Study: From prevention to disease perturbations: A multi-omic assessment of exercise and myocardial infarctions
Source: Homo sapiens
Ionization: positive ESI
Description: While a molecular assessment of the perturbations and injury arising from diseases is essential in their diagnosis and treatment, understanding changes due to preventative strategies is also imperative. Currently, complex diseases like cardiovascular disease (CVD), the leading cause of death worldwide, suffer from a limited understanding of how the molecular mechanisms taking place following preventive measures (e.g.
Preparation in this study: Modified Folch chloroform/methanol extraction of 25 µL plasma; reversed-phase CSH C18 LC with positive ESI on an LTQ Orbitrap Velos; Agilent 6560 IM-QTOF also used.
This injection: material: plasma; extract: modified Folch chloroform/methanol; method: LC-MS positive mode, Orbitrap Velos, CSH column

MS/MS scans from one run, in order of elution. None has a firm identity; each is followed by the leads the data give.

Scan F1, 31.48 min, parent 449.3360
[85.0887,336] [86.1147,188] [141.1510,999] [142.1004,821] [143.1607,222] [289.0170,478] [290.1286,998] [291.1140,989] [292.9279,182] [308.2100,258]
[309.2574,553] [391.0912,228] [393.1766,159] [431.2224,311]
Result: Best ion formula, uncertain: C26H45N2O4+. A better scan would help confirm this. Much of the strong signal is not assigned to this ion.

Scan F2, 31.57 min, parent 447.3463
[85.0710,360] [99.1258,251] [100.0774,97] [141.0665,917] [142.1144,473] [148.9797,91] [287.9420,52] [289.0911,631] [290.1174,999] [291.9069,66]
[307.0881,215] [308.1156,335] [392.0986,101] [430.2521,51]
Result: Best ion formula, uncertain: C28H47O4+. A better scan would help confirm this. Much of the strong signal is not assigned to this ion.

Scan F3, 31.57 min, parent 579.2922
[95.0852,318][C7H11+] [97.1009,98][C7H13+] [109.1009,221][C8H13+] [111.1169,73][C8H15+] [123.1171,74][C9H15+] [135.1172,48][C10H15+] [151.1489,62][C11H19+] [165.1636,78][C12H21+] [239.2377,110][C16H31O+] [267.2672,38]
[301.1407,999][C16H22NaO4+] [490.5580,39] [560.2872,50] [579.2892,103][C32H44NaO8+ precursor]
Result: Best ion formula, uncertain: C32H44NaO8+. Estimated probability 0.59.

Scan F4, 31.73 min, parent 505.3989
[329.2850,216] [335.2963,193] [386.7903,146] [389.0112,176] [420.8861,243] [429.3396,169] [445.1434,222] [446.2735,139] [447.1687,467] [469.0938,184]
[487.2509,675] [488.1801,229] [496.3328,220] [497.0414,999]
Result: Best ion formula, uncertain: C30H53N2O4+. A better scan would help confirm this. Much of the strong signal is not assigned to this ion.

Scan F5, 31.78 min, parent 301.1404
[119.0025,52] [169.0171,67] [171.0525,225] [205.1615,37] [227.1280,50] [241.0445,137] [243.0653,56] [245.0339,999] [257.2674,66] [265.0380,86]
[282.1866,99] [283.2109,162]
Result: Best ion formula, uncertain: C16H22NaO4+. A better scan would help confirm this.

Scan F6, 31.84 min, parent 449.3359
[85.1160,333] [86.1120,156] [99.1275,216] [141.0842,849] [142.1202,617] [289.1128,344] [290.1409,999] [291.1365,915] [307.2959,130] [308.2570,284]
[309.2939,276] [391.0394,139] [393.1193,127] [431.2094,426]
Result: Best ion formula, uncertain: C26H45N2O4+. A better scan would help confirm this. Much of the strong signal is not assigned to this ion.

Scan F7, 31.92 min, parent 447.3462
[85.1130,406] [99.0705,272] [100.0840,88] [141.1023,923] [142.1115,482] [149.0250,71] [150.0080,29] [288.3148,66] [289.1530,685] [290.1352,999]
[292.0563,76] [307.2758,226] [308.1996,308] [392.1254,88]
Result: Best ion formula, uncertain: C28H47O4+. A better scan would help confirm this. Much of the strong signal is not assigned to this ion.

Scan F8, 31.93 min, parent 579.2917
[95.0852,424][C7H11+] [97.1009,206][C7H13+] [109.1010,274][C8H13+] [111.1167,67][C8H15+] [121.1010,79][C9H13+] [123.1169,151][C9H15+] [125.0479,44] [135.1167,63][C10H15+] [151.1479,54][C11H19+] [199.8088,52]
[239.2370,124][C16H31O+] [268.7324,47] [301.1408,999][C16H22NaO4+] [469.3314,67]
Result: Best ion formula, uncertain: C32H44NaO8+. Estimated probability 0.59.

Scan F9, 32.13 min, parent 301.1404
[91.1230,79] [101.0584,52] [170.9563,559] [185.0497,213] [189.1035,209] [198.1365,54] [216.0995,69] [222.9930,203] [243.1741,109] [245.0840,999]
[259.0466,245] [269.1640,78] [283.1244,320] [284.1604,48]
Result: Best ion formula, uncertain: C16H22NaO4+. A better scan would help confirm this.

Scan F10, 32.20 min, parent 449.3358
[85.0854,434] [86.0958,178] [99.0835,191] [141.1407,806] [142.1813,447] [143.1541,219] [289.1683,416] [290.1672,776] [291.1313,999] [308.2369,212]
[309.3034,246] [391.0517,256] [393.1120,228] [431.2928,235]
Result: Best ion formula, uncertain: C26H45N2O4+. A better scan would help confirm this. Much of the strong signal is not assigned to this ion.

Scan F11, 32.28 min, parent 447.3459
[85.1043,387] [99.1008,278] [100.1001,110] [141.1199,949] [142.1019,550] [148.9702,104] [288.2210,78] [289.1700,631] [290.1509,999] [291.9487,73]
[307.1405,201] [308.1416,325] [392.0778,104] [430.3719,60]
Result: Best ion formula, uncertain: C28H47O4+. Much of the strong signal is not assigned to this ion.

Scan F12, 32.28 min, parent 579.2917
[95.0851,266][C7H11+] [97.1011,118][C7H13+] [109.1009,149][C8H13+] [123.1166,121][C9H15+] [133.0853,40] [239.2354,100] [274.3093,37] [301.1406,999][C16H22NaO4+] [354.9708,30] [494.1940,35]
[560.2896,40]
Result: Best ion formula, uncertain: C32H44NaO8+. Estimated probability 0.59.

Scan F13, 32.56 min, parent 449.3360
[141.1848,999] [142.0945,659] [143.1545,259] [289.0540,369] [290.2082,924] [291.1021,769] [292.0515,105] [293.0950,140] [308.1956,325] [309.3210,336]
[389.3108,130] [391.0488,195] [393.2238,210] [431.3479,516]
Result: Best ion formula, uncertain: C26H45N2O4+. A better scan would help confirm this. Much of the strong signal is not assigned to this ion.

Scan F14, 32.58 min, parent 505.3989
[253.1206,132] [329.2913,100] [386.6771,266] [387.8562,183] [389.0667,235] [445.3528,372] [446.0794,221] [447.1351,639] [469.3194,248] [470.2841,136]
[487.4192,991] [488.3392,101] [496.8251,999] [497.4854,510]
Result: Best ion formula, uncertain: C30H53N2O4+. A better scan would help confirm this. Much of the strong signal is not assigned to this ion.

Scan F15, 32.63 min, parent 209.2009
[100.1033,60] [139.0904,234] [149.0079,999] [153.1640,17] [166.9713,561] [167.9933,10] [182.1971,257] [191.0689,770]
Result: Reads as siloxane background ion. A better scan would help confirm this. Estimated probability 0.93.
